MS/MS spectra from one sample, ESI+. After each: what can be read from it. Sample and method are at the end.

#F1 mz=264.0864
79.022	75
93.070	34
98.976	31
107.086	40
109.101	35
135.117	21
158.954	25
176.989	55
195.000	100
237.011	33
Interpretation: Small ions: 107.086 C8H11+, 93.070 C7H9+. No confident formula. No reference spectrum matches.

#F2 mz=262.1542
70.066	67 <C4H8N+>
92.028	39
170.117	39 <C9H16NO2+ (C5H4N2 lost)>
238.961	36
262.155	100 <C14H20N3O2+ precursor>
Interpretation: Likely formula C14H19N3O2 ([M+H]+, ion C14H20N3O2+). A better scan would help confirm this.

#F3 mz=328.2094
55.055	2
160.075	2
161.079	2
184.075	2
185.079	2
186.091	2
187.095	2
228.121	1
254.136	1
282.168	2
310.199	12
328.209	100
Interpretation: Neutral losses: H2O to 310.199, C2H6O to 282.168. Candidate ion formulas, none certain: C15H31NNaO5+ (score 0.32, explains 61%). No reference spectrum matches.

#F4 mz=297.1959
55.055	2
83.086	2
92.026	1
98.096	2
124.112	2
136.112	2
142.064	2
156.081	5 <C11H10N+>
168.081	3 <C12H10N+>
197.107	3 <C13H13N2+>
236.143	2
250.160	2
279.185	62 <C19H23N2+ (H2O lost)>
297.196	100 <C19H25N2O+ precursor>
Interpretation: Tentatively Cinchotine, CCC1CN2CCC1CC2C(O)c1ccnc2ccccc12 (C19H24N2O, [M+H]+). Class: Quinolines and derivatives.
Chance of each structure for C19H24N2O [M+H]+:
0.68 Cinchotine, CCC1CN2CCC1CC2C(O)c1ccnc2ccccc12
0.04 C=CC1CCC(C(O)c2ccnc3ccccc23)N(CC)C1
0.04 CCC1CC2CC3c4[nH]c5ccccc5c4C(O)CN(C2)C13
0.24 other

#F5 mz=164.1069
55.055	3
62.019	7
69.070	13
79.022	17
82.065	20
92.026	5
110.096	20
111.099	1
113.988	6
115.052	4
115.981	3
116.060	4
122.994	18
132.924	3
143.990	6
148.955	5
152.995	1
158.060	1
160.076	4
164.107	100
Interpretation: Ion formula C10H14NO+; adduct and structure open.

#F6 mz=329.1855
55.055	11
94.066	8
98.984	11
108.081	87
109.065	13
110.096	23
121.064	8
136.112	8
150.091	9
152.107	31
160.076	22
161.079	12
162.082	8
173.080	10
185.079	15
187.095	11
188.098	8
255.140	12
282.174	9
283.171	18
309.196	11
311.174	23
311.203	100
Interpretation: Ion formula probably C19H25N2O3+.

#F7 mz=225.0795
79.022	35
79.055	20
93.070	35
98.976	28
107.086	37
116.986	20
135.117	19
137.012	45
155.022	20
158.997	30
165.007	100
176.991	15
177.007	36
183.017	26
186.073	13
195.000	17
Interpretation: Neutral losses: C6H10O4 to 79.022. Small ions: 107.086 C8H11+, 93.070 C7H9+, 79.055 C6H7+. No confident formula. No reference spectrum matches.

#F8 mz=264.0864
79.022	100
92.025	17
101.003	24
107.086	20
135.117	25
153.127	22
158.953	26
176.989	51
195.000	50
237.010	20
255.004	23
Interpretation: Small ions: 107.086 C8H11+. No confident formula. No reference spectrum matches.

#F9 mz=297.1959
55.055	2
83.086	2
92.026	1
98.097	2 <C6H12N+>
124.112	2
130.065	1
136.112	2 <C9H14N+>
142.065	1
154.065	1
156.081	4 <C11H10N+>
168.081	2
197.107	3 <C13H13N2+>
236.143	2
250.160	2
279.185	57 <C19H23N2+ (H2O lost)>
297.196	100 <C19H25N2O+ precursor>
Interpretation: Tentatively Cinchotine, CCC1CN2CCC1CC2C(O)c1ccnc2ccccc12 (C19H24N2O, [M+H]+). Class: Quinolines and derivatives.
Chance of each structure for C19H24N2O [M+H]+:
0.68 Cinchotine, CCC1CN2CCC1CC2C(O)c1ccnc2ccccc12
0.04 C=CC1CCC(C(O)c2ccnc3ccccc23)N(CC)C1
0.04 CCC1CC2CC3c4[nH]c5ccccc5c4C(O)CN(C2)C13
0.24 other

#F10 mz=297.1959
55.055	2 <C4H7+>
83.086	1
98.096	1
124.112	1
130.065	5 <C9H8N+>
136.112	2 <C9H14N+>
156.081	3 <C11H10N+>
168.081	1
197.107	1
236.143	2
236.983	2
250.160	1
279.185	42 <C19H23N2+ (H2O lost)>
297.196	100 <C19H25N2O+ precursor>
Interpretation: Tentatively Cinchotine, CCC1CN2CCC1CC2C(O)c1ccnc2ccccc12 (C19H24N2O, [M+H]+). Class: Quinolines and derivatives.
Chance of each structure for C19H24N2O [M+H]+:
0.69 Cinchotine, CCC1CN2CCC1CC2C(O)c1ccnc2ccccc12
0.04 C=CC1CCC(C(O)c2ccnc3ccccc23)N(CC)C1
0.04 CCC1CC2CC3c4[nH]c5ccccc5c4C(O)CN(C2)C13
0.23 other

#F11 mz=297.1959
55.055	3 <C4H7+>
83.086	1
92.026	3
98.097	2
124.112	1
130.065	1
136.112	2
154.066	1
156.081	4 <C11H10N+>
168.081	3 <C12H10N+>
197.107	3 <C13H13N2+>
236.144	2
250.159	2
279.185	59 <C19H23N2+ (H2O lost)>
297.196	100 <C19H25N2O+ precursor>
Interpretation: Tentatively Cinchotine, CCC1CN2CCC1CC2C(O)c1ccnc2ccccc12 (C19H24N2O, [M+H]+). Class: Quinolines and derivatives.
Chance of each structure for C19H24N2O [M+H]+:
0.69 Cinchotine, CCC1CN2CCC1CC2C(O)c1ccnc2ccccc12
0.04 C=CC1CCC(C(O)c2ccnc3ccccc23)N(CC)C1
0.04 CCC1CC2CC3c4[nH]c5ccccc5c4C(O)CN(C2)C13
0.23 other

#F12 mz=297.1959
55.055	2 <C4H7+>
124.112	2
130.065	2 <C9H8N+>
136.112	3 <C9H14N+>
156.081	4 <C11H10N+>
168.081	3 <C12H10N+>
197.107	2
279.185	54 <C19H23N2+ (H2O lost)>
297.196	100 <C19H25N2O+ precursor>
Interpretation: Tentatively Cinchotine, CCC1CN2CCC1CC2C(O)c1ccnc2ccccc12 (C19H24N2O, [M+H]+).
Chance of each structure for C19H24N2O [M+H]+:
0.69 Cinchotine, CCC1CN2CCC1CC2C(O)c1ccnc2ccccc12
0.04 C=CC1CCC(C(O)c2ccnc3ccccc23)N(CC)C1
0.04 CCC1CC2CC3c4[nH]c5ccccc5c4C(O)CN(C2)C13
0.23 other

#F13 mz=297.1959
55.055	2 <C4H7+>
83.086	2
98.096	2
124.112	2
130.065	3 <C9H8N+>
136.112	2 <C9H14N+>
142.065	1
154.065	1
156.081	4 <C11H10N+>
168.081	3 <C12H10N+>
180.081	1
183.091	1
197.107	3 <C13H13N2+>
236.143	2
250.159	2
279.185	52 <C19H23N2+ (H2O lost)>
297.196	100 <C19H25N2O+ precursor>
Interpretation: Tentatively Cinchotine, CCC1CN2CCC1CC2C(O)c1ccnc2ccccc12 (C19H24N2O, [M+H]+). Class: Quinolines and derivatives.
Chance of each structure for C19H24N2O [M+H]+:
0.68 Cinchotine, CCC1CN2CCC1CC2C(O)c1ccnc2ccccc12
0.04 C=CC1CCC(C(O)c2ccnc3ccccc23)N(CC)C1
0.04 CCC1CC2CC3c4[nH]c5ccccc5c4C(O)CN(C2)C13
0.24 other

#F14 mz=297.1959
55.055	3 <C4H7+>
67.055	1
83.086	1
98.097	2
124.112	2
130.065	2
136.112	3 <C9H14N+>
154.065	2
156.080	4 <C11H10N+>
168.080	3 <C12H10N+>
197.107	3 <C13H13N2+>
236.143	2
250.159	2
279.185	63 <C19H23N2+ (H2O lost)>
297.196	100 <C19H25N2O+ precursor>
Interpretation: Tentatively Cinchotine, CCC1CN2CCC1CC2C(O)c1ccnc2ccccc12 (C19H24N2O, [M+H]+). Class: Quinolines and derivatives.
Chance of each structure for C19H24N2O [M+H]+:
0.69 Cinchotine, CCC1CN2CCC1CC2C(O)c1ccnc2ccccc12
0.04 C=CC1CCC(C(O)c2ccnc3ccccc23)N(CC)C1
0.04 CCC1CC2CC3c4[nH]c5ccccc5c4C(O)CN(C2)C13
0.23 other

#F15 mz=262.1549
70.066	100 <C4H8N+>
79.022	20
230.129	42 <C13H16N3O+ (CH4O lost)>
262.155	100 <C14H20N3O2+ precursor>
Interpretation: Likely formula C14H19N3O2 ([M+H]+, ion C14H20N3O2+). A better scan would help confirm this.
